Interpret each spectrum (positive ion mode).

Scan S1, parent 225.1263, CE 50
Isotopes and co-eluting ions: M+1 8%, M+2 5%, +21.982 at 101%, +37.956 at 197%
(58.0651; 999) = C3H8N+, (65.1279; 69), (84.2007; 75), (117.4124; 80), (168.0685; 361) = C5H14NO3S+, (178.6366; 76), (225.1272; 498) = C8H21N2O3S+ (precursor)
Identity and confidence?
The ion is C8H21N2O3S+. RT 10.0 min.
Possible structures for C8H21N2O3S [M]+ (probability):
3-aminopropyl-dimethyl-(3-sulfopropyl)azanium, C[N+](C)(CCCN)CCCS(=O)(=O)O, p=0.30
other, p=0.70

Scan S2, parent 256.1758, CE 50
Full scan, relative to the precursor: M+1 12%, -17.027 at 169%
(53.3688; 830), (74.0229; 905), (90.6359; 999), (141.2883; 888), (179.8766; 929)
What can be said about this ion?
Best ion formula, uncertain: C10H26NO6+. Another ion of the same compound would help confirm this. Much of the strong signal is not assigned to this ion. RT 10.0 min.

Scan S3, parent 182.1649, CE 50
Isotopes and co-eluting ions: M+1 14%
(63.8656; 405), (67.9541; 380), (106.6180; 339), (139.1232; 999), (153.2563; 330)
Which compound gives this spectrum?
The ion is C10H20N3+. This scan alone may not settle the call. Much of the strong signal is not assigned to this ion. RT 10.0 min.

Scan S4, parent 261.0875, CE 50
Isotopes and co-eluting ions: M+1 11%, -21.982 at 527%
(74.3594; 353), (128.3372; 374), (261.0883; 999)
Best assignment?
Best ion formula, uncertain: C8H18N2NaO4S+. This scan alone may not settle the call. RT 10.0 min.

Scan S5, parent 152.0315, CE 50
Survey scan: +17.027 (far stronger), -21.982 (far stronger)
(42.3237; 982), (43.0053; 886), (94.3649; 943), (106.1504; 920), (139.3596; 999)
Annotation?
Best ion formula, uncertain: C5H7NNaO3+. Another ion of the same compound would help confirm this. Much of the strong signal is not assigned to this ion. RT 10.0 min.

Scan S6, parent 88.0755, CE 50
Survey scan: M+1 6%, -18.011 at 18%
(40.1767; 87), (40.7560; 82), (43.0179; 342) = C2H3O+, (47.1557; 89), (47.2424; 115), (50.6366; 101), (59.8440; 97), (70.0651; 687) = C4H8N+, (73.2912; 82), (88.0757; 999) = C4H10NO+ (precursor)
Which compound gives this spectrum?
The ion is C4H10NO+. May be an in-source fragment. RT 10.0 min.

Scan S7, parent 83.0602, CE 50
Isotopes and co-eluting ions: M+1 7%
(42.0338; 999) = C2H4N+, (58.6551; 29), (83.0602; 311) = C4H7N2+ (precursor)
Identity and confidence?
The ion is C4H7N2+. This scan alone may not settle the call. RT 10.0 min.

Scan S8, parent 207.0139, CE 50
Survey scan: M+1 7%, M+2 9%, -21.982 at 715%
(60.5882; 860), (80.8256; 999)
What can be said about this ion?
Best ion formula, uncertain: C5H9KN2NaO3+. Another ion of the same compound would help confirm this. Much of the strong signal is not assigned to this ion. RT 10.0 min.

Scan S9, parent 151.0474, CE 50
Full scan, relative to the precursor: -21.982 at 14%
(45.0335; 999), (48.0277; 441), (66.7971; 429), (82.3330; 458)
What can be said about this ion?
Best ion formula, uncertain: C5H8N2NaO2+. Another ion of the same compound would help confirm this. Much of the strong signal is not assigned to this ion. RT 10.0 min.

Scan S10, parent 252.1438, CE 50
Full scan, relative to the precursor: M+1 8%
(73.0284; 152) = C3H5O2+, (104.1069; 999) = C5H14NO+, (132.1020; 176) = C6H14NO2+, (161.1155; 96), (245.0199; 101), (252.1449; 209) = C10H22NO6+ (precursor)
Which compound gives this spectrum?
Best ion formula, uncertain: C10H22NO6+. This scan alone may not settle the call. RT 10.0 min.

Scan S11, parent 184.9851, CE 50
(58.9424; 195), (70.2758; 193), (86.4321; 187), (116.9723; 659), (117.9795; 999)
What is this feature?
Reads as inorganic or metal-containing ion. This scan alone may not settle the call. The spectrum may be mixed. RT 10.0 min.

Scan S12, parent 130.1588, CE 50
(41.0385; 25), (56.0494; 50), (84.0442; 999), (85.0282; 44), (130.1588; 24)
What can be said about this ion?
Best ion formula, uncertain: C8H20N+. Much of the strong signal is not assigned to this ion. The spectrum may be mixed. RT 10.0 min.

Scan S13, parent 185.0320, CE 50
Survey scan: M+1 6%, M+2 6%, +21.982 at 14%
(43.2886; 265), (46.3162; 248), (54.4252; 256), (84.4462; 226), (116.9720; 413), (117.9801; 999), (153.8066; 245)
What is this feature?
Reads as inorganic or metal-containing ion. This scan alone may not settle the call. RT 10.0 min.

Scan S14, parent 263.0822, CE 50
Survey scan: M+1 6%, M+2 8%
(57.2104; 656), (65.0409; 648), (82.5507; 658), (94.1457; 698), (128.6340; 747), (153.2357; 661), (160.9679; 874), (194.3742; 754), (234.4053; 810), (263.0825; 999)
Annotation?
The ion is C8H20KN2O3S+. Another ion of the same compound would help confirm this. Much of the strong signal is not assigned to this ion. RT 10.0 min.

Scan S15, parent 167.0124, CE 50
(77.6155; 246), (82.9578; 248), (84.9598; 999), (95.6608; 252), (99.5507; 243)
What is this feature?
Reads as inorganic or metal-containing ion. This scan alone may not settle the call. The spectrum may be mixed. RT 10.0 min.

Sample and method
Source: Homo sapiens (uninfected)
Instrument: Thermo Orbitrap Exploris 240
Treatment: vehicle (DMSO)
Material: red blood cells
Health: uninfected
Time: 12 h
Run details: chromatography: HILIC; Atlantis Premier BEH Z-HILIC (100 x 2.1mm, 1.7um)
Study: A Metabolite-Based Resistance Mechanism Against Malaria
